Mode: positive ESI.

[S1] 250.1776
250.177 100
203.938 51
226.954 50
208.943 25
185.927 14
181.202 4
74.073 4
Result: Likely inorganic or metal-containing ion. Estimated probability 0.80. Retention 7.1 min.

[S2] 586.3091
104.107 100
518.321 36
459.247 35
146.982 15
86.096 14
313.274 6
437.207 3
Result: By mass alone: 104.107 C5H14NO+, 86.096 C5H12N+. No confident formula. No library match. Retention 6.9 min.

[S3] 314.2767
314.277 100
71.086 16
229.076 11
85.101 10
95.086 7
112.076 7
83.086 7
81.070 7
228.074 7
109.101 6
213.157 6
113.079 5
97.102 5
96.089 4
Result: By mass alone: 112.076 C6H10NO+, 109.101 C8H13+, 97.102 C7H13+, 95.086 C7H11+, 85.101 C6H13+, 83.086 C6H11+, 81.070 C6H9+, 71.086 C5H11+. No confident formula. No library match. Retention 6.7 min.

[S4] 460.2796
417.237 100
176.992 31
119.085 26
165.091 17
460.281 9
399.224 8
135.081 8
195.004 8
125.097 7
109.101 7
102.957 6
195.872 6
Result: Likely formula C21H44NO6P ([M+Na]+, ion C21H44NNaO6P+). Estimated probability 0.96. Retention 7.1 min.
Peak assignments: 102.957: C2O3P+; 109.101: C8H13+; 119.085: C9H11+; 125.097: C8H13O+; 135.081: C9H11O+; 165.091: C10H13O2+; 176.992: C3H7NaO5P+; 417.237: C19H39NaO6P+ loss of C2H5N; 460.281: precursor

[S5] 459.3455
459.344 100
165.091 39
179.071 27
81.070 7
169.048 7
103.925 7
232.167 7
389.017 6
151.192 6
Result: Ion formula probably C29H47O4+. This scan alone may not settle the call. Estimated probability 0.90. Retention 6.9 min.
Chance of each structure for C29H46O4 [M+H]+: 14% Cc1c(C)c2c(c(C=O)c1O)CCC(C)(C(=O)CCC(C)CCCC(C)CCCC(C)C)O2; 5% CC(=CCCC(C)=CCCC(C)=CCCC(C)(O)CCc1c(C)c(O)c(C)c(C)c1O)CO; 3% CC(=CCCC(C)CCCC(C)CCCC1(C)CCc2c(C)c(O)c(C)c(C)c2O1)C(=O)O (in silico); 78% none of these
Peak assignments: 81.070: C6H9+; 165.091: C10H13O2+; 179.071: C10H11O3+; 459.344: precursor

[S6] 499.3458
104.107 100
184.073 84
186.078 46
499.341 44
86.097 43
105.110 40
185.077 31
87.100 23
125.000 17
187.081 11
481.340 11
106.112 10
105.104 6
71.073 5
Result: By mass alone: 104.107 C5H14NO+, 86.097 C5H12N+. No confident formula. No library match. Retention 6.9 min.

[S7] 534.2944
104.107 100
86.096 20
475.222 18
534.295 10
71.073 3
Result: Probably LPC 16:0, C24H50NO7P, as [M+K]+. Estimated probability 0.82. Retention 7.0 min.
Peak assignments: 86.096: C5H12N+; 104.107: C5H14NO+; 475.222: C21H41KO7P+ loss of C3H9N; 534.295: precursor

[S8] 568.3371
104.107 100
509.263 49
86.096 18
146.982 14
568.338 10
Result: Tentatively the lipid LPC 20:3 (C28H52NO7P, [M+Na]+). Estimated probability 0.63. Retention 7.1 min.
Peak assignments: 86.096: C5H12N+; 104.107: C5H14NO+; 146.982: C2H5NaO4P+; 509.263: C25H43NaO7P+ loss of C3H9N; 568.338: precursor

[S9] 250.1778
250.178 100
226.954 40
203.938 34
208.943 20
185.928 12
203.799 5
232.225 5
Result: Likely inorganic or metal-containing ion. Estimated probability 0.80. Retention 6.7 min.

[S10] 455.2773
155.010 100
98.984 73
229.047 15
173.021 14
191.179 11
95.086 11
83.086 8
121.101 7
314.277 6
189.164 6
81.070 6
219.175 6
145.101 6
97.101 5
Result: Tentatively the lipid LPG O-15:1 (C21H43O8P, [M+H]+). Estimated probability 0.67. Retention 6.9 min.
Peak assignments: 81.070: C6H9+; 83.086: C6H11+; 95.086: C7H11+; 97.101: C7H13+; 98.984: H4O4P+; 121.101: C9H13+; 145.101: C11H13+; 155.010: C3H8O5P+; 173.021: C3H10O6P+; 189.164: C14H21+; 191.179: C14H23+; 219.175: C15H23O+; 229.047: C6H14O7P+

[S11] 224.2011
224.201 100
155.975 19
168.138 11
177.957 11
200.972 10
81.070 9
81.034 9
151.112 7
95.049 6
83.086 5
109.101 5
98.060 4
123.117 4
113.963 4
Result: Composition C14H26NO+; not identified further. Estimated probability 0.99. Retention 6.9 min.
Peak assignments: 81.034: C5H5O+ loss of C9H21N; 81.070: C6H9+ loss of C8H17NO; 83.086: C6H11+ loss of C8H15NO; 95.049: C6H7O+ loss of C8H19N; 98.060: C5H8NO+ loss of C9H18; 109.101: C8H13+ loss of C6H13NO; 123.117: C9H15+ loss of C5H11NO; 151.112: C10H15O+ loss of C4H11N; 168.138: C10H18NO+ loss of C4H8; 224.201: precursor

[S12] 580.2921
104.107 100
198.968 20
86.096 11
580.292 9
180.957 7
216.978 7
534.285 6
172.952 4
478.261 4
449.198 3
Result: By mass alone: 104.107 C5H14NO+, 86.096 C5H12N+. No confident formula. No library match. Retention 7.0 min.

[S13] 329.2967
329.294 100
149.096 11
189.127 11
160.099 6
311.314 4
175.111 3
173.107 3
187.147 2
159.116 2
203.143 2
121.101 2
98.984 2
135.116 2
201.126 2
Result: By mass alone: 173.107 C11H13N2+, 121.101 C9H13+. No confident formula. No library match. Retention 7.2 min.

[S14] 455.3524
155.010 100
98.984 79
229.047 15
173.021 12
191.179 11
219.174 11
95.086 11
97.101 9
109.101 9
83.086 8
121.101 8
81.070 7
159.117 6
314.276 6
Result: Composition C30H47O3+; not identified further. Much of the strong signal is not assigned to this ion. Retention 6.9 min.

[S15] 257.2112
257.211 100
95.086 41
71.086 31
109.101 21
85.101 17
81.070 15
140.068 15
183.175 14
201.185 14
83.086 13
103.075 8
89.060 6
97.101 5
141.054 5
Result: Probably MG 12:0, C15H30O4, as [M+H-H2O]+. Estimated probability 0.83. Retention 6.8 min.
Peak assignments: 71.086: C5H11+ loss of C10H18O3; 81.070: C6H9+ loss of C9H20O3; 83.086: C6H11+ loss of C9H18O3; 85.101: C6H13+ loss of C9H16O3; 95.086: C7H11+ loss of C8H18O3; 97.101: C7H13+ loss of C8H16O3; 103.075: C5H11O2+ loss of C10H18O; 109.101: C8H13+ loss of C7H16O3; 183.175: C12H23O+ loss of C3H6O2; 201.185: C12H25O2+ loss of C3H4O; 257.211: precursor

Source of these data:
Organisms in the study include: Homo sapiens, Solanum lycopersicum
Acquired on: Q Exactive
Preparation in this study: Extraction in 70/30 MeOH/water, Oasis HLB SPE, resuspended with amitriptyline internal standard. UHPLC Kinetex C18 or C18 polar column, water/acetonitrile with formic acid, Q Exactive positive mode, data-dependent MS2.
Sample metadata: extract: 70/30 methanol/water, SPE; material: mixture of extracts; method: C18-polar chromatography, positive mode, Q Exactive; group: mixture percent fecal 1_fecal 2_tomato_serum: 0_50_0_50
Title: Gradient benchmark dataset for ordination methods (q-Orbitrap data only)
